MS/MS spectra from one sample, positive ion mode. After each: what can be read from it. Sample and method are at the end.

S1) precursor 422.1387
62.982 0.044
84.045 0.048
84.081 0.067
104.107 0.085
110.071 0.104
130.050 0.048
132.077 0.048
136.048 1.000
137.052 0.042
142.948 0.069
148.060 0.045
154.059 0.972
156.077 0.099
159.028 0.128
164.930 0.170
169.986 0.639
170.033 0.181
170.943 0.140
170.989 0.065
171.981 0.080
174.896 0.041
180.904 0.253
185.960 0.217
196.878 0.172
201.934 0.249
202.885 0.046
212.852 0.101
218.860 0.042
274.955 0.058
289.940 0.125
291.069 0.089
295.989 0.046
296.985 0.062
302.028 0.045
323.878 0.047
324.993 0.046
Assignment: Low-mass fragments fit 156.077 C6H10N3O2+, 110.071 C5H8N3+, 104.107 C5H14NO+, 84.081 C5H10N+. No formula scored well. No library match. Eluted at 19 s.

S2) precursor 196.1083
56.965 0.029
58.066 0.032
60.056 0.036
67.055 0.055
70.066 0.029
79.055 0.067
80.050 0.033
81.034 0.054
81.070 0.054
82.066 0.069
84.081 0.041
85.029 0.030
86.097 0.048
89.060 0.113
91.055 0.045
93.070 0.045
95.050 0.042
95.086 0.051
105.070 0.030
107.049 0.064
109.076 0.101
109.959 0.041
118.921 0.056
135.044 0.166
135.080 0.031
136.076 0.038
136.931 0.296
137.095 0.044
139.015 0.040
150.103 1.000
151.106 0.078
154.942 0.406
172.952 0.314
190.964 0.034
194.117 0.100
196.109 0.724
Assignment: C9H14N3O2+; most likely C9H13N3O2 as [M+H]+. No structure assigned. Eluted at 34 s.
Peak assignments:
67.055 C5H7+
79.055 C6H7+
81.034 C5H5O+
81.070 C6H9+
82.066 C5H8N+
84.081 C5H10N+
86.097 C5H12N+
91.055 C7H7+
93.070 C7H9+
95.050 C6H7O+
95.086 C7H11+
107.049 C7H7O+ loss of C2H7N3O
109.076 C6H9N2+ loss of C3H5NO2
135.044 C8H7O2+ loss of CH7N3
150.103 C8H12N3+ loss of CH2O2
196.109 precursor

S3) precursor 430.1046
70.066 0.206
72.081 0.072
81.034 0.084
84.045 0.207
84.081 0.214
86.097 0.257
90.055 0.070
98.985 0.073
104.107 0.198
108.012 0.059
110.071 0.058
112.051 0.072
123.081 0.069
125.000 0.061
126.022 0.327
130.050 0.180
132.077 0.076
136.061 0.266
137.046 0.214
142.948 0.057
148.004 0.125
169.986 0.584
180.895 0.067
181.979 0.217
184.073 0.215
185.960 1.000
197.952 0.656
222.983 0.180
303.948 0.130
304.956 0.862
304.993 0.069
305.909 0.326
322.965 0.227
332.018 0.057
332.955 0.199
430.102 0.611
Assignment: Low-mass fragments fit 130.050 C5H8NO3+, 123.081 C8H11O+, 110.071 C5H8N3+, 104.107 C5H14NO+, 90.055 C3H8NO2+, 86.097 C5H12N+, 84.081 C5H10N+, 84.045 C4H6NO+, 81.034 C5H5O+, 72.081 C4H10N+, 70.066 C4H8N+. Commonly read as 104.107 (choline), 84.081 (lysine or pipecolate immonium), 84.045 (glutamate or glutamine fragment), though other structures fit. No formula scored well. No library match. Eluted at 62 s.

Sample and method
Organism: Mus musculus
MS platform: Q Exactive
Sample: material: heart slices; method: C8 column, positive mode, Q Exactive; latitude and longitude as deposited: 35.19 N, 97.44 W; extract: methanol-water (1:1)
Dataset: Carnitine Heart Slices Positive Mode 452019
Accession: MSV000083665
